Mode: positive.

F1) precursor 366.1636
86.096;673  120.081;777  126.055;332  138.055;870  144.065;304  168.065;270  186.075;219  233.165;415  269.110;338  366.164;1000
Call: Fragments with one fitting formula: 168.065 C8H10NO3+, 144.065 C6H10NO3+, 138.055 C7H8NO2+, 126.055 C6H8NO2+, 120.081 C8H10N+, 86.096 C5H12N+. Possible markers: 120.081 (phenylalanine immonium), 86.096 (leucine or isoleucine immonium). No formula scored well. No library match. Observed at 2.2 min.

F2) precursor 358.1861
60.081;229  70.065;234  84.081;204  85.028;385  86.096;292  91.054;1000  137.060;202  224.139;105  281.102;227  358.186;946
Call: Candidate ion formulas, none certain: C17H28NO7+ 0.65. Under C17H28NO7+: peaks explained: 281.102 C14H17O6+, 137.060 C8H9O2+, 91.054 C7H7+, 85.028 C4H5O2+. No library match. Observed at 2.2 min.

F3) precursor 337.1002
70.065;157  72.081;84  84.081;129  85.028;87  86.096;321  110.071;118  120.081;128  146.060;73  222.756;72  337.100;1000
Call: Fragments with one fitting formula: 120.081 C8H10N+, 110.071 C5H8N3+, 86.096 C5H12N+, 85.028 C4H5O2+, 84.081 C5H10N+, 72.081 C4H10N+, 70.065 C4H8N+. Possible markers: 120.081 (phenylalanine immonium), 110.071 (histidine immonium), 86.096 (leucine or isoleucine immonium). Candidate ion formulas, none certain: C19H17N2O2S+ 0.42; C13H18N2NaO7+ 0.18. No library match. Observed at 2.2 min.

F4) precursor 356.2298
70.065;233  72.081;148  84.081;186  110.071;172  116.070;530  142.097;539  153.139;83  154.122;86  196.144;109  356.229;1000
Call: Fragments with one fitting formula: 154.122 C9H16NO+, 153.139 C9H17N2+, 142.097 C6H12N3O+, 116.070 C5H10NO2+, 110.071 C5H8N3+, 84.081 C5H10N+, 72.081 C4H10N+, 70.065 C4H8N+. Possible markers: 110.071 (histidine immonium), 84.081 (lysine or pipecolate immonium), 70.065 (proline immonium). No formula scored well. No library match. Observed at 2.3 min.

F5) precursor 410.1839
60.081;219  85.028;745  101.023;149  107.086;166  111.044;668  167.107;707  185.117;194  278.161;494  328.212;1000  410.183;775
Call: Fragments with one fitting formula: 111.044 C6H7O2+, 107.086 C8H11+, 101.023 C4H5O3+, 85.028 C4H5O2+, 60.081 C3H10N+. Possible markers: 85.028 (the acylcarnitine marker). No formula scored well. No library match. Observed at 2.3 min.

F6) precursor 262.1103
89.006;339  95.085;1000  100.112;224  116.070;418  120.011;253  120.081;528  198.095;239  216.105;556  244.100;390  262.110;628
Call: Ion C11H20NO4S+, likely [M+H]+ of C11H19NO4S; structure open. Estimated probability 0.82. Observed at 2.3 min.
Structure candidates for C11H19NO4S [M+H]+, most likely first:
0.11 CCC=CCCC(SCC(N)C(=O)O)C(=O)O (in silico)
0.89 something else
Annotated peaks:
89.006 = C3H5OS+ loss of C8H15NO3
95.085 = C7H11+ loss of C4H9NO4S
100.112 = C6H14N+ loss of C5H6O4S
116.070 = C5H10NO2+ loss of C6H10O2S
120.011 = C3H6NO2S+ loss of C8H14O2
120.081 = C8H10N+ loss of C3H10O4S
198.095 = C10H16NOS+ loss of CH2O2 + H2O
216.105 = C10H18NO2S+ loss of CH2O2
244.100 = C11H18NO3S+ loss of H2O
262.110 = C11H20NO4S+ precursor

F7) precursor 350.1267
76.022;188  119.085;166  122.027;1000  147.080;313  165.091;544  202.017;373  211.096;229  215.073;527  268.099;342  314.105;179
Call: Ion formula probably C14H24NO7S+. Estimated probability 0.55. Observed at 2.4 min.
Structure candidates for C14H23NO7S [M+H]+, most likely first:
0.11 CC(O)CC1C(=O)OC(=CC(O)C(C)O)C1SCC(N)C(=O)O (in silico)
0.89 something else
Annotated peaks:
76.022 = C2H6NS+
119.085 = C9H11+
122.027 = C3H8NO2S+
147.080 = C10H11O+
165.091 = C10H13O2+ loss of C4H11NO5S
202.017 = C7H8NO4S+ loss of C7H16O3
211.096 = C11H15O4+ loss of C3H9NO3S
215.073 = C10H15O3S+ loss of C4H9NO4
268.099 = C13H18NO3S+ loss of CH6O4
314.105 = C14H20NO5S+ loss of 2 H2O

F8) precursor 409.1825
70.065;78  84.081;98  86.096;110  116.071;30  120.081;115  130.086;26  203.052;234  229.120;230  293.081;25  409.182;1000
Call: Precursor loses C6H12O6 to 229.120. Fragments with one fitting formula: 130.086 C6H12NO2+, 120.081 C8H10N+, 116.071 C5H10NO2+, 86.096 C5H12N+, 84.081 C5H10N+, 70.065 C4H8N+. Possible markers: 120.081 (phenylalanine immonium), 86.096 (leucine or isoleucine immonium), 84.081 (lysine or pipecolate immonium). No formula scored well. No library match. Observed at 2.4 min.

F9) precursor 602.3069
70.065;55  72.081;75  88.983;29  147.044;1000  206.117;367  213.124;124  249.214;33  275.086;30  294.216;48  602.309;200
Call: Fragments with one fitting formula: 72.081 C4H10N+, 70.065 C4H8N+. Candidate ion formulas, none certain: C31H44N3O9+ 0.14. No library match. Observed at 2.4 min.

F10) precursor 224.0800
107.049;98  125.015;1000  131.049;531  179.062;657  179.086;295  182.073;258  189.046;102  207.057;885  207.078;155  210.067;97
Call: Fragments with one fitting formula: 107.049 C7H7O+. No formula scored well. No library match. Observed at 2.5 min.

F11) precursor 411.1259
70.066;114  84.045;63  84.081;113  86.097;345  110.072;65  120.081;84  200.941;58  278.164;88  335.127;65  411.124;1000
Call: Fragments with one fitting formula: 120.081 C8H10N+, 86.097 C5H12N+, 84.081 C5H10N+, 84.045 C4H6NO+, 70.066 C4H8N+. Possible markers: 120.081 (phenylalanine immonium), 86.097 (leucine or isoleucine immonium), 84.081 (lysine or pipecolate immonium). No formula scored well. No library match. Observed at 2.5 min.

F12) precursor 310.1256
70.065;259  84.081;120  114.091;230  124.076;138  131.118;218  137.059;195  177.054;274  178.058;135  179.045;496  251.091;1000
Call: Fragments with one fitting formula: 124.076 C7H10NO+, 114.091 C6H12NO+, 84.081 C5H10N+, 70.065 C4H8N+. Possible markers: 70.065 (proline immonium). No formula scored well. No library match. Observed at 2.5 min.

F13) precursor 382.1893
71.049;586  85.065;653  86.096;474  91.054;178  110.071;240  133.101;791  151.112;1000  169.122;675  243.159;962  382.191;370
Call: Candidate ion formulas, none certain: C16H32NO7S+ 0.89. Top candidate: [M+H]+ of C16H31NO7S. Under C16H32NO7S+: fragment formulas: 243.159 C13H23O4+, 169.122 C10H17O2+, 151.112 C10H15O+, 133.101 C10H13+, 91.054 C7H7+, 86.096 C5H12N+, 85.065 C5H9O+, 71.049 C4H7O+. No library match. Observed at 2.5 min.

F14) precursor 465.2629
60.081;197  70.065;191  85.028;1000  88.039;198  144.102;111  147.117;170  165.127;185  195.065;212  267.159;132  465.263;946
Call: Fragments with one fitting formula: 165.127 C11H17O+, 147.117 C11H15+, 144.102 C7H14NO2+, 88.039 C3H6NO2+, 85.028 C4H5O2+, 70.065 C4H8N+, 60.081 C3H10N+. Possible markers: 85.028 (the acylcarnitine marker), 70.065 (proline immonium). No formula scored well. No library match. Observed at 2.6 min.

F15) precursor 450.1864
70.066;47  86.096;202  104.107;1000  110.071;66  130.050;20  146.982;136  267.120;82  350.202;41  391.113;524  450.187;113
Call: A weak lead: LPC 9:1;O2, C17H34NO9P, [M+Na]+. Estimated probability 0.52. Observed at 2.7 min.
Annotated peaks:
70.066 = C4H8N+
86.096 = C5H12N+
104.107 = C5H14NO+
146.982 = C2H5NaO4P+
267.120 = C12H20NaO5+ loss of C5H14NO4P
391.113 = C14H25NaO9P+ loss of C3H9N
450.187 = C17H34NNaO9P+ precursor

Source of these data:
Organism or sample type: Mus musculus
Instrument: Q Exactive
Study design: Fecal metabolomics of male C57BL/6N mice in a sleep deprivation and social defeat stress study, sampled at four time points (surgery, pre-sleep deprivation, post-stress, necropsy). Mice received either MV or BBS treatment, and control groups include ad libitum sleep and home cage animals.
Latitude and longitude as deposited: 42.06 N, 87.67 W
Method: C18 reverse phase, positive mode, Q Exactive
Sleep: ad libitum
Extract: methanol-water (1:1)
Material: stool
Strain: C57BL/6N
Time: surgery
Treatment: MV
Title: ONR Primary - Stool
